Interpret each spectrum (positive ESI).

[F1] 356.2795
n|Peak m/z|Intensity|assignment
1|95.0856|563|C7H11+
2|97.1014|173|C7H13+
3|103.0750|180|C5H11O2+
4|109.1012|614|C8H13+
5|111.0802|167|C7H11O+
6|111.1167|186|C8H15+
7|121.1012|163|C9H13+
8|123.1168|999|C9H15+
9|135.1175|93|C10H15+
10|137.0958|117|C9H13O+
11|137.1324|137|C10H17+
12|149.0601|89|C9H9O2+
13|149.1344|103|
14|165.1635|592|C12H21+
15|267.2680|124|C18H35O+ (C2H3NO3 lost)
16|286.0098|318|
17|297.2959|97|
18|310.3099|261|
19|312.3250|150|
20|313.3295|653|
21|321.2789|333|
22|338.3048|680|
Assignment: Best ion formula, uncertain: C20H38NO4+. This scan alone may not settle the call. Estimated probability 0.64. Retention 22.0 min.

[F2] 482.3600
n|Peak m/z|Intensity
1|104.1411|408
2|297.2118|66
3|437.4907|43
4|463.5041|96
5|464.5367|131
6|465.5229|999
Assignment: Ion formula C24H53NO6P+; adduct and structure open. This scan alone may not settle the call. Retention 22.0 min.

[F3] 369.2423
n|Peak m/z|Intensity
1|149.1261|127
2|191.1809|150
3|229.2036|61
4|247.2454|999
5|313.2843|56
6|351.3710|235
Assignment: Ion formula C24H33O3+; adduct and structure open. This scan alone may not settle the call. Some main peaks are unassigned, so the spectrum may be mixed. Retention 22.0 min.

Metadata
Source: Homo sapiens
MS platform: LTQ Orbitrap Velos
Time: 24 h
Treatment: icMERS-CoV infection
Method: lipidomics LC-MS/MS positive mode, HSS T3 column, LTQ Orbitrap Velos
Material: primary human airway epithelial cells
Dataset: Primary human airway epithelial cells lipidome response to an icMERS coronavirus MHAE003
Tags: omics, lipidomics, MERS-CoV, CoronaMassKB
